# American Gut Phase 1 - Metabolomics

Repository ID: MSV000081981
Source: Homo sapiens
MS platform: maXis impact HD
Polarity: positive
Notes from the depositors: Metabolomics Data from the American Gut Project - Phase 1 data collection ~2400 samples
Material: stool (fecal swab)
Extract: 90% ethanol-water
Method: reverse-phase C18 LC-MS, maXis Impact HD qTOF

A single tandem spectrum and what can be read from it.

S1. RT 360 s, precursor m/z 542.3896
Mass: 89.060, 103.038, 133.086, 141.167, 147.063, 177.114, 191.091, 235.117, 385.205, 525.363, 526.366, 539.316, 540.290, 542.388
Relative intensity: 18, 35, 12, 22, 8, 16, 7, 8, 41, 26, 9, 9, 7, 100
assignment: C4H9O2+, C4H7O3+, -, -, -, C11H15NO+•, C8H15O5+, C10H19O6+, C16H33O10+, C26H53O10+ (loss of NH3), -, -, -, precursor
ID: Ion formula probably C26H56NO10+. Estimated probability 0.55.
